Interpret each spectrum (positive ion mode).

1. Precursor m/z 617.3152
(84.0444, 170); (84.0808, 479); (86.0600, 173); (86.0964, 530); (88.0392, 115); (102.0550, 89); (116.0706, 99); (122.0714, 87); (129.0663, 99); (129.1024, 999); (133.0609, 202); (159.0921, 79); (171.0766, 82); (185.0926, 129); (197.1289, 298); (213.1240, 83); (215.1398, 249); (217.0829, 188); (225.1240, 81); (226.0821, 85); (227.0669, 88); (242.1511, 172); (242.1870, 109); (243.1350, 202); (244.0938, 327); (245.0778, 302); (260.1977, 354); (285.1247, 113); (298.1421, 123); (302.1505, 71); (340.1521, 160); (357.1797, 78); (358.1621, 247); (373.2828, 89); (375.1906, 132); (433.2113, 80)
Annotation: Tentative composition C26H45N6O11+. This spectrum alone may not be enough to confirm it. (p = 0.56). Retention 214 s.
Peak assignments: m/z 84.0444 C4H6NO+; m/z 84.0808 C5H10N+; m/z 86.0600 C4H8NO+; m/z 86.0964 C5H12N+; m/z 88.0392 C3H6NO2+; m/z 102.0550 C4H8NO2+; m/z 116.0706 C5H10NO2+; m/z 122.0714 C6H8N3+; m/z 129.0663 C5H9N2O2+; m/z 129.1024 C6H13N2O+; m/z 133.0609 C4H9N2O3+; m/z 159.0921 C10H11N2+; m/z 171.0766 C7H11N2O3+; m/z 185.0926 C8H13N2O3+; m/z 197.1289 C10H17N2O2+; m/z 213.1240 C10H17N2O3+; m/z 215.1398 C10H19N2O3+; m/z 225.1240 C11H17N2O3+; m/z 226.0821 C9H12N3O4+; m/z 242.1870 C12H24N3O2+; m/z 244.0938 C9H14N3O5+; m/z 260.1977 C12H26N3O3+; m/z 285.1247 C16H17N2O3+; m/z 302.1505 C16H20N3O3+; m/z 340.1521 C17H24O7+•; m/z 358.1621 C15H24N3O7+

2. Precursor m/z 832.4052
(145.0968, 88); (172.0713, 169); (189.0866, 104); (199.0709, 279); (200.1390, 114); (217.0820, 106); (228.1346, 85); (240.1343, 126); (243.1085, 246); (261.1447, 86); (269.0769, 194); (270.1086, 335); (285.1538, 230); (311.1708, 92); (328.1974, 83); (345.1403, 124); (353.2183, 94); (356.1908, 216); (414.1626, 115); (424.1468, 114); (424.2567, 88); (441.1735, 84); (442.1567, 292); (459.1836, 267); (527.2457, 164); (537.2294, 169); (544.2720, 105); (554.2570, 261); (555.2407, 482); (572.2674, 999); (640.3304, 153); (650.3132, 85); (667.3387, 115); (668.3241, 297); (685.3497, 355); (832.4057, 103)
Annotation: Fragments with one fitting formula: 172.0713 C6H10N3O3+, 145.0968 C6H13N2O2+. Retention 214 s.

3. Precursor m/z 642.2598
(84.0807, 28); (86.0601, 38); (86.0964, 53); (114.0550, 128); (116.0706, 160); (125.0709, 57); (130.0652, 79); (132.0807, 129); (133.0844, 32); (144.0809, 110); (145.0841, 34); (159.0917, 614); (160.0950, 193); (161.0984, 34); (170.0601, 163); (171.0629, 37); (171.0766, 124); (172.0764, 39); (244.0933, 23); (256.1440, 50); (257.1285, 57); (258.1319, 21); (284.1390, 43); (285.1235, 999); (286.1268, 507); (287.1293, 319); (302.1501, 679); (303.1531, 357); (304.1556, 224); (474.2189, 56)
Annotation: Fragments with one fitting formula: 171.0766 C7H11N2O3+, 159.0917 C10H11N2+, 144.0809 C10H10N+, 132.0807 C9H10N+, 130.0652 C9H8N+, 125.0709 C6H9N2O+, 116.0706 C5H10NO2+, 114.0550 C5H8NO2+, 86.0964 C5H12N+. Retention 214 s.

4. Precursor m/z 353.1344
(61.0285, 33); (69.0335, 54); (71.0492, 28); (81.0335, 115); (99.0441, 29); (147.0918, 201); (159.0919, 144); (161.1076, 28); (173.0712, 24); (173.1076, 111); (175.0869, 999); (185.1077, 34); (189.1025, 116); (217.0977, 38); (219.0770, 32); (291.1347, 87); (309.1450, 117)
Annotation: Likely Cc1cc2nc(C(=O)O)c(=O)n(CC(O)C(O)C(O)CO)c2cc1C (C16H20N2O7, [M+H]+). (p = 0.73). Retention 215 s.
Peak assignments: m/z 69.0335 C4H5O+; m/z 81.0335 C5H5O+; m/z 147.0918 C9H11N2+; m/z 159.0919 C10H11N2+; m/z 173.1076 C11H13N2+; m/z 175.0869 C10H11N2O+; m/z 189.1025 C11H13N2O+; m/z 291.1347 C15H19N2O4+ loss of CH2O3; m/z 309.1450 C15H21N2O5+ loss of CO2
Chance of each structure for C16H20N2O7 [M+H]+: 0.73 Cc1cc2nc(C(=O)O)c(=O)n(CC(O)C(O)C(O)CO)c2cc1C; 0.03 Cc1cc2[nH]c(=O)c(C(=O)O)nc2c(CC(O)C(O)C(O)CO)c1C; 0.24 not listed

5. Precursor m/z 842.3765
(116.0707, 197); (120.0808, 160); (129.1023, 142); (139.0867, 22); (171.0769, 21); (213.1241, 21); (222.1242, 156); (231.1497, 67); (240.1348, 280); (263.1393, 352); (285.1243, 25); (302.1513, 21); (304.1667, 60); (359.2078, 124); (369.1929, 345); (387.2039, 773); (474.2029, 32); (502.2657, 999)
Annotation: Fragments with one fitting formula: 129.1023 C6H13N2O+, 120.0808 C8H10N+, 116.0707 C5H10NO2+. Retention 215 s.

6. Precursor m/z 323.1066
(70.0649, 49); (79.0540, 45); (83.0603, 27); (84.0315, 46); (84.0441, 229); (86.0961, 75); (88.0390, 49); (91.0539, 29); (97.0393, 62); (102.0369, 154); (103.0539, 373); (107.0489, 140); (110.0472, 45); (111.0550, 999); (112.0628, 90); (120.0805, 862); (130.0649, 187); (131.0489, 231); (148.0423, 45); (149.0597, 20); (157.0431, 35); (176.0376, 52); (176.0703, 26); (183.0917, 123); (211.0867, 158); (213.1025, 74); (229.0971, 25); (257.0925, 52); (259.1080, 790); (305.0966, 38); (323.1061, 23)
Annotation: Tentative composition C15H19N2O4S+. (p = 0.72). Retention 215 s.
Peak assignments: m/z 70.0649 C4H8N+; m/z 79.0540 C6H7+; m/z 84.0441 C4H6NO+; m/z 86.0961 C5H12N+; m/z 88.0390 C3H6NO2+; m/z 97.0393 C4H5N2O+; m/z 102.0369 C4H8NS+; m/z 103.0539 C8H7+; m/z 107.0489 C7H7O+; m/z 111.0550 C5H7N2O+; m/z 120.0805 C8H10N+; m/z 130.0649 C9H8N+; m/z 131.0489 C9H7O+; m/z 148.0423 C5H10NO2S+; m/z 176.0376 C6H10NO3S+; m/z 183.0917 C12H11N2+; m/z 211.0867 C13H11N2O+; m/z 213.1025 C13H13N2O+; m/z 257.0925 C14H13N2O3+ loss of CH6OS; m/z 259.1080 C14H15N2O3+ loss of CH4OS; m/z 323.1061 precursor

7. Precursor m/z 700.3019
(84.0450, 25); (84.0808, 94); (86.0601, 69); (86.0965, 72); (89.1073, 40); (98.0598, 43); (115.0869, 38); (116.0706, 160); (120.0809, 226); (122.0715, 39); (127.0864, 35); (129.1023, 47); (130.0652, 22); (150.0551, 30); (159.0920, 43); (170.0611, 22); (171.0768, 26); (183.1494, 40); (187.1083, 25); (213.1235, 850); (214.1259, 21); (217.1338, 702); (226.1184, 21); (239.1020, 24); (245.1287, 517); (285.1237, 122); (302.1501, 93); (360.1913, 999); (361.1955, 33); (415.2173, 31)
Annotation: Fragments with one fitting formula: 120.0809 C8H10N+, 116.0706 C5H10NO2+, 86.0965 C5H12N+, 86.0601 C4H8NO+, 84.0808 C5H10N+. Retention 216 s.

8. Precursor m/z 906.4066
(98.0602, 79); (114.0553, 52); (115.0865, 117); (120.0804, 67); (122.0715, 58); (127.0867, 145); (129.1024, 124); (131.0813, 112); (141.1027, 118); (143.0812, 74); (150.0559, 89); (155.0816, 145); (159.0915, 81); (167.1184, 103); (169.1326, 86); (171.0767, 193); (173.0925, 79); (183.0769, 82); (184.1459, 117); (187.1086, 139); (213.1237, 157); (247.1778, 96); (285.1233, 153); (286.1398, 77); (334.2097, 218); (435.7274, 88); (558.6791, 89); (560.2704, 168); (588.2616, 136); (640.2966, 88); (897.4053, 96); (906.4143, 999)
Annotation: Fragments with one fitting formula: 173.0925 C7H13N2O3+, 171.0767 C7H11N2O3+, 167.1184 C9H15N2O+, 159.0915 C10H11N2+, 155.0816 C7H11N2O2+, 143.0812 C6H11N2O2+, 141.1027 C7H13N2O+, 131.0813 C5H11N2O2+, 129.1024 C6H13N2O+, 127.0867 C6H11N2O+, 122.0715 C6H8N3+, 120.0804 C8H10N+, 115.0865 C5H11N2O+, 114.0553 C5H8NO2+, 98.0602 C5H8NO+. Retention 216 s.

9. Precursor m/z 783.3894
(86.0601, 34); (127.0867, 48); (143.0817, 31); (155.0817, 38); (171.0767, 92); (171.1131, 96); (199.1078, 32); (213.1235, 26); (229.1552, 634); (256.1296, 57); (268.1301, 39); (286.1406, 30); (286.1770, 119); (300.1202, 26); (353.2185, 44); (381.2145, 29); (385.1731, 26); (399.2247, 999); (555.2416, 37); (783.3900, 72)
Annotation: Fragments with one fitting formula: 171.1131 C8H15N2O2+, 171.0767 C7H11N2O3+. Retention 217 s.

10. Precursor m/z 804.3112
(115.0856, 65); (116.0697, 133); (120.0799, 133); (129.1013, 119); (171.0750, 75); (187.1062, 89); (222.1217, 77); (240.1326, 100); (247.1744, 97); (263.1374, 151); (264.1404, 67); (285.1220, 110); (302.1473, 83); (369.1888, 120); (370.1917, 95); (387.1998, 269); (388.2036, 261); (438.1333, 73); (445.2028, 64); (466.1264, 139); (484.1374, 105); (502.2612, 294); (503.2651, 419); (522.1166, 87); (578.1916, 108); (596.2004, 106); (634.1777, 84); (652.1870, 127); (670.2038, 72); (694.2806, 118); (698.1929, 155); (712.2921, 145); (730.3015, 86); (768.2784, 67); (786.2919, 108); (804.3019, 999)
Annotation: No annotation. Retention 217 s.

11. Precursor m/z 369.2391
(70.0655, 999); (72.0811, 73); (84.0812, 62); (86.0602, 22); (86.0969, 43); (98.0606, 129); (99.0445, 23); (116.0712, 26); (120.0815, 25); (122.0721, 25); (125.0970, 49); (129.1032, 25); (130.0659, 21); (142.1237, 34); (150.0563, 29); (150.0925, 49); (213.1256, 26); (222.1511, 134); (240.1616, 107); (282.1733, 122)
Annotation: Likely formula C19H32N2O5 ([M+H]+, ion C19H33N2O5+). Class: Carboxylic acids and derivatives. (p = 0.79). Retention 217 s.
Peak assignments: m/z 70.0655 C4H8N+; m/z 72.0811 C4H10N+; m/z 84.0812 C5H10N+; m/z 86.0969 C5H12N+; m/z 98.0606 C5H8NO+; m/z 125.0970 C8H13O+; m/z 240.1616 C16H20N2+•; m/z 282.1733 C18H22N2O+•

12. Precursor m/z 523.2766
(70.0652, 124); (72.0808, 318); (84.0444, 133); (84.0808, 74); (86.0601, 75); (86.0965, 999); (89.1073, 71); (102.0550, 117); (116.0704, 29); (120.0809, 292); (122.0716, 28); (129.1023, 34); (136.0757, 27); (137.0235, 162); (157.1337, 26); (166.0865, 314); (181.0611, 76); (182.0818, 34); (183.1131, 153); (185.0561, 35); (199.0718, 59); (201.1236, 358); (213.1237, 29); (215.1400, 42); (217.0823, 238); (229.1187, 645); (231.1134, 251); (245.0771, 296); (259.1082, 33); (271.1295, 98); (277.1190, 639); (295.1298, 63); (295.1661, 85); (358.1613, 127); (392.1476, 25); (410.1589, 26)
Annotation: Likely formula C25H38N4O8 ([M+H]+, ion C25H39N4O8+). (p = 0.79). Retention 217 s.
Peak assignments: m/z 70.0652 C4H8N+; m/z 72.0808 C4H10N+; m/z 84.0444 C4H6NO+; m/z 84.0808 C5H10N+; m/z 86.0601 C4H8NO+; m/z 86.0965 C5H12N+; m/z 89.1073 C4H13N2+; m/z 102.0550 C4H8NO2+; m/z 120.0809 C8H10N+; m/z 137.0235 C7H5O3+; m/z 166.0865 C9H12NO2+; m/z 181.0611 C8H9N2O3+; m/z 183.1131 C9H15N2O2+; m/z 199.0718 C8H11N2O4+; m/z 201.1236 C9H17N2O3+; m/z 215.1400 C10H19N2O3+; m/z 217.0823 C8H13N2O5+; m/z 229.1187 C10H17N2O4+; m/z 231.1134 C13H15N2O2+; m/z 245.0771 C9H13N2O6+; m/z 271.1295 C12H19N2O5+; m/z 277.1190 C14H17N2O4+; m/z 295.1298 C14H19N2O5+; m/z 295.1661 C15H23N2O4+; m/z 358.1613 C15H24N3O7+
Chance of each structure for C25H38N4O8 [M+H]+: 0.05 CC(C)CC(NC(=O)C(NC(=O)C(N)CCC(=O)O)C(C)C)C(=O)NC(Cc1ccc(O)cc1)C(=O)O (in silico); 0.05 CCC(C)C(NC(=O)C(NC(=O)C(N)CCC(=O)O)C(C)C)C(=O)NC(Cc1ccc(O)cc1)C(=O)O (in silico); 0.90 not listed

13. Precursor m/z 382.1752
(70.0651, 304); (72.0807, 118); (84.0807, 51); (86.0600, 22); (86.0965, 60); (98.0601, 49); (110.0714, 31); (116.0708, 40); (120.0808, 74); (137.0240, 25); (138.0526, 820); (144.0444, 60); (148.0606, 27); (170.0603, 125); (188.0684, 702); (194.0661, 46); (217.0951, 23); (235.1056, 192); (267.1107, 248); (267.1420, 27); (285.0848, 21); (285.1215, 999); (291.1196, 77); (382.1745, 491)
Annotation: [M+Na]+ of C19H25N3O4; probably Phe-Pro-Pro, NC(Cc1ccccc1)C(=O)N1CCCC1C(=O)N1CCCC1C(=O)O or a near isomer. (p = 0.74). Retention 218 s.
Peak assignments: m/z 70.0651 C4H8N+; m/z 72.0807 C4H10N+; m/z 84.0807 C5H10N+; m/z 86.0965 C5H12N+; m/z 98.0601 C5H8NO+; m/z 116.0708 C5H10NO2+; m/z 120.0808 C8H10N+; m/z 138.0526 C5H9NNaO2+; m/z 144.0444 C9H6NO+; m/z 170.0603 C11H8NO+; m/z 188.0684 C9H11NNaO2+; m/z 235.1056 C10H16N2NaO3+; m/z 267.1107 C14H16N2NaO2+; m/z 285.1215 C14H18N2NaO3+ loss of C5H7NO; m/z 382.1745 precursor
Chance of each structure for C19H25N3O4 [M+Na]+: 0.74 Phe-Pro-Pro, NC(Cc1ccccc1)C(=O)N1CCCC1C(=O)N1CCCC1C(=O)O; 0.26 not listed

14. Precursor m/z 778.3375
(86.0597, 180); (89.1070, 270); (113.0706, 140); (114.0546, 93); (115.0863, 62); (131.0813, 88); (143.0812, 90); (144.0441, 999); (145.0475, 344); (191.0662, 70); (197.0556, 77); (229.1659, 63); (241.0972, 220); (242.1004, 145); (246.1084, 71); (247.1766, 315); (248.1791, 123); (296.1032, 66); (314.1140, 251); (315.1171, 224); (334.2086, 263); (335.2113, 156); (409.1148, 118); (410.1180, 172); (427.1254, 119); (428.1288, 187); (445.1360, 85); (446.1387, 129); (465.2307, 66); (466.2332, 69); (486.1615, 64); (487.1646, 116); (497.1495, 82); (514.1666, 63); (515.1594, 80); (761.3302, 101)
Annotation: Fragments with one fitting formula: 143.0812 C6H11N2O2+, 131.0813 C5H11N2O2+, 115.0863 C5H11N2O+, 114.0546 C5H8NO2+, 113.0706 C5H9N2O+, 89.1070 C4H13N2+, 86.0597 C4H8NO+. Retention 218 s.

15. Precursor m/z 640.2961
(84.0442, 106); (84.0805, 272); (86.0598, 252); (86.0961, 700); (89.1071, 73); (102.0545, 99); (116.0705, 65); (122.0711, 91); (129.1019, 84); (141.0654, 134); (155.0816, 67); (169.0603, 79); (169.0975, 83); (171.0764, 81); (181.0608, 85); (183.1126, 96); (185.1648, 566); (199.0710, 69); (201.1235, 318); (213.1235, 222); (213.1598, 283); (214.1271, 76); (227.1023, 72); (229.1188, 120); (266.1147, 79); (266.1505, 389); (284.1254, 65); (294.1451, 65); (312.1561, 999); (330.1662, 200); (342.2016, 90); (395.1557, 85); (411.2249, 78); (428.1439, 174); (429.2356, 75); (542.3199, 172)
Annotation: Likely formula C25H46N5O12P ([M+H]+, ion C25H47N5O12P+). (p = 0.89). Retention 218 s.
Peak assignments: m/z 84.0442 C4H6NO+; m/z 84.0805 C5H10N+; m/z 86.0598 C4H8NO+; m/z 86.0961 C5H12N+; m/z 89.1071 C4H13N2+; m/z 102.0545 C4H8NO2+; m/z 116.0705 C5H10NO2+; m/z 122.0711 C6H8N3+; m/z 129.1019 C6H13N2O+; m/z 141.0654 C6H9N2O2+; m/z 155.0816 C7H11N2O2+; m/z 169.0603 C7H9N2O3+; m/z 169.0975 C8H13N2O2+; m/z 171.0764 C7H11N2O3+; m/z 181.0608 C8H9N2O3+; m/z 183.1126 C9H15N2O2+; m/z 185.1648 C10H21N2O+; m/z 199.0710 C8H11N2O4+; m/z 201.1235 C9H17N2O3+; m/z 213.1235 C10H17N2O3+; m/z 213.1598 C11H21N2O2+; m/z 227.1023 C10H15N2O4+; m/z 229.1188 C10H17N2O4+; m/z 266.1505 C13H20N3O3+; m/z 294.1451 C14H20N3O4+; m/z 330.1662 C14H24N3O6+; m/z 342.2016 C16H28N3O5+; m/z 428.1439 C14H27N3O10P+; m/z 542.3199 C25H44N5O8+ loss of H3PO4

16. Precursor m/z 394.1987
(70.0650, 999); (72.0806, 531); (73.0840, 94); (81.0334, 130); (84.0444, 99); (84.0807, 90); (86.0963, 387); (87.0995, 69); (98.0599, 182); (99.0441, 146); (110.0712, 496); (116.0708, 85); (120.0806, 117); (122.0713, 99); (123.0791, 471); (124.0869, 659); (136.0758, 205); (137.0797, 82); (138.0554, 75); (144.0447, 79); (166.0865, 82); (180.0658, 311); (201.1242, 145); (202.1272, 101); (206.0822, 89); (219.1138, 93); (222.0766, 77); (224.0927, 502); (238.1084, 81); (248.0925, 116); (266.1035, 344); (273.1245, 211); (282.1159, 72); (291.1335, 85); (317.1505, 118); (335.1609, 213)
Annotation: Tentative composition C19H28N3O6+. This scan alone may not settle the call. (p = 0.72). Retention 218 s.
Peak assignments: m/z 70.0650 C4H8N+; m/z 72.0806 C4H10N+; m/z 81.0334 C5H5O+; m/z 84.0444 C4H6NO+; m/z 84.0807 C5H10N+; m/z 86.0963 C5H12N+; m/z 98.0599 C5H8NO+; m/z 99.0441 C5H7O2+; m/z 110.0712 C5H8N3+; m/z 116.0708 C5H10NO2+; m/z 120.0806 C8H10N+; m/z 122.0713 C6H8N3+; m/z 123.0791 C6H9N3+•; m/z 124.0869 C6H10N3+; m/z 136.0758 C8H10NO+; m/z 138.0554 C7H8NO2+; m/z 144.0447 C9H6NO+; m/z 166.0865 C9H12NO2+; m/z 180.0658 C9H10NO3+; m/z 201.1242 C9H17N2O3+; m/z 206.0822 C11H12NO3+; m/z 219.1138 C12H15N2O2+; m/z 222.0766 C11H12NO4+; m/z 224.0927 C11H14NO4+; m/z 238.1084 C12H16NO4+; m/z 248.0925 C13H14NO4+; m/z 266.1035 C13H16NO5+; m/z 273.1245 C15H17N2O3+; m/z 291.1335 C15H19N2O4+; m/z 317.1505 C17H21N2O4+ loss of C2H7NO2; m/z 335.1609 C17H23N2O5+ loss of C2H5NO
Chance of each structure for C19H27N3O6 [M+H]+: 0.43 Val-Glu-Phe, CC(C)C(N)C(=O)NC(CCC(=O)O)C(=O)NC(Cc1ccccc1)C(=O)O; 0.57 not listed

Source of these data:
Source: Burkholderia
Mass spectrometer: Orbitrap ID-X
Extract: XAD resin
Method: Orbitrap ID-X LC-MS/MS
Data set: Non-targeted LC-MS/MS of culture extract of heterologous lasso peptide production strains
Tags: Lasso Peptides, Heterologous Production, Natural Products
